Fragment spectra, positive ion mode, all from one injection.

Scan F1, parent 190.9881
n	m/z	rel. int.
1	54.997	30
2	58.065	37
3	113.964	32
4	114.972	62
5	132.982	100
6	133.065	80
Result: Reads as inorganic or metal-containing ion. Confidence 0.80. Eluted at 0.9 min. Energy setting: 30.

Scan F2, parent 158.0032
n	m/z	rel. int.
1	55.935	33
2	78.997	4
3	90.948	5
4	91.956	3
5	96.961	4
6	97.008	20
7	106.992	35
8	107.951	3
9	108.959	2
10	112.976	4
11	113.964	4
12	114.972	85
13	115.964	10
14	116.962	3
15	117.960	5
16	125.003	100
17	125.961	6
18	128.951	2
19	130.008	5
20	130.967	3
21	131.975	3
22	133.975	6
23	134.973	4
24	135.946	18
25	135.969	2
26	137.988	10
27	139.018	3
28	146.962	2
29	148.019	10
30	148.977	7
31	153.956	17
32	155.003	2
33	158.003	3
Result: Reads as inorganic or metal-containing ion. Confidence 0.80. Eluted at 1.0 min. Energy setting: 30.

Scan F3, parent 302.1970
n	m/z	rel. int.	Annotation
1	62.060	8	C2H8NO+
2	81.070	5	C6H9+
3	102.092	100	C5H12NO+
4	123.117	28	C9H15+
5	140.864	4
6	202.068	4
7	251.943	4
8	302.197	24	C15H28NO5+ precursor
Result: Tentatively CC1(C)CC(OC(=O)CCC(=O)O)CC(C)(C)N1CCO (C15H27NO5, [M+H]+). Confidence 0.64. Eluted at 1.0 min. Energy setting: 30.
Structure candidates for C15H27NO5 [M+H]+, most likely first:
CC1(C)CC(OC(=O)CCC(=O)O)CC(C)(C)N1CCO (64%)
CC1(C)CC(O)CC(C)(C)N1CCOC(=O)CCC(=O)O (5%)
CCON1C(C)(C)CC(OC(=O)CCC(=O)O)CC1(C)C (4%)
CC(O)N1C(C)(C)CC(OC(=O)CCC(=O)O)CC1(C)C (3%)
not listed (24%)

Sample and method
Sample origin: Chryseobacterium timonianum
Acquired on: Thermo Orbitrap Exploris 120
Method: positive ion mode
Treatment: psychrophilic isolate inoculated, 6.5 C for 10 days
Strain: isolate C5
Material: sterilized milk culture
Group: psychrophile
This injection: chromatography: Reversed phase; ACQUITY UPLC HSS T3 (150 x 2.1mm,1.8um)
Data set: Community structure and metabolite profiles of psychrophiles and thermophiles in bovine raw milk from arid inland areas
Repository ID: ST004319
